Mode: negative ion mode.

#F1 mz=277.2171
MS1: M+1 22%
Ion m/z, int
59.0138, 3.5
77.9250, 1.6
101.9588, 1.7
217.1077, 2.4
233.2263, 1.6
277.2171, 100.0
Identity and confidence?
Ion C18H29O2-, likely [M-H]- of C18H30O2; structure open. RT 221 s. Energy setting: 30.

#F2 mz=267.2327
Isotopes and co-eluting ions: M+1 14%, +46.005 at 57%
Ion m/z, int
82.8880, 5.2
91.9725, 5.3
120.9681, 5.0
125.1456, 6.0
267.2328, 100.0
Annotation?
Composition C17H31O2-; not identified further. This scan alone may not settle the call. RT 221 s. Energy setting: 30.

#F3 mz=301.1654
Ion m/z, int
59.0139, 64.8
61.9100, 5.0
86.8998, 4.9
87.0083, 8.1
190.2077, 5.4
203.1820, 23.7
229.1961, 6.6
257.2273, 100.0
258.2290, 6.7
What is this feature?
Composition C15H25O6-; not identified further. This scan alone may not settle the call. The spectrum may be mixed. RT 221 s. Energy setting: 30.

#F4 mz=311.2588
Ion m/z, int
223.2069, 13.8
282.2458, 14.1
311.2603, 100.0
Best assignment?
Tentative composition C19H35O3-. This scan alone may not settle the call. The spectrum may be mixed. RT 221 s. Energy setting: 30.

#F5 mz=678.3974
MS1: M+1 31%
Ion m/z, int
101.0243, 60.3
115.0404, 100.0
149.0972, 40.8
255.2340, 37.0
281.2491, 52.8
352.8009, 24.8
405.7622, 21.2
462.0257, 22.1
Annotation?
Tentative composition C33H61NO11P-. RT 222 s. Energy setting: 30.
Annotated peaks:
- m/z 281.2491 C18H33O2-
- m/z 149.0972 C10H13O-
- m/z 115.0404 C5H7O3-
- m/z 101.0243 C4H5O3-

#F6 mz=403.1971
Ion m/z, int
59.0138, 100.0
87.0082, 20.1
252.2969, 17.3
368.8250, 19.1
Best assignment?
Tentative composition C19H31O9-. The spectrum may be mixed. RT 221 s. Energy setting: 30.
Annotated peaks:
- m/z 87.0082 C3H3O3-
- m/z 59.0138 C2H3O2-

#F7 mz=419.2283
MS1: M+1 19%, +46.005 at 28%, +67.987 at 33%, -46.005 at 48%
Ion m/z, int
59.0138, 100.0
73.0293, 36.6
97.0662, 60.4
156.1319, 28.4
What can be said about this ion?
Tentative composition C20H35O9-. RT 222 s. Energy setting: 30.
Annotated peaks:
- m/z 97.0662 C6H9O-
- m/z 73.0293 C3H5O2-
- m/z 59.0138 C2H3O2-

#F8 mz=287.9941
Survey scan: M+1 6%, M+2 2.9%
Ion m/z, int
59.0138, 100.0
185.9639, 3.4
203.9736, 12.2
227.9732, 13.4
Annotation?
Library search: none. Tentative formulas, best first: C8H8N3O5P2- 0.56; C6H11NO8PS- 0.22. The first would be C8H9N3O5P2 as [M-H]-. Assuming C8H8N3O5P2-: main product ions: 227.9732 C6H4N3O3P2-, 203.9736 C4H4N3O3P2-, 59.0138 C2H3O2-. Losses from the precursor: C2H4O2 to 227.9732. RT 221 s. Energy setting: 30.

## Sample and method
Species: Caenorhabditis elegans
MS platform: Thermo Orbitrap ID-X Tribrid
Medium: NGM plates with OP50, 51 mM NaCl
Material: whole worms (day 1 adults)
Genotype: osm-8(dr170) mutant
Time: day 1 adult
Method: negative mode lipidomics, C18
Sample: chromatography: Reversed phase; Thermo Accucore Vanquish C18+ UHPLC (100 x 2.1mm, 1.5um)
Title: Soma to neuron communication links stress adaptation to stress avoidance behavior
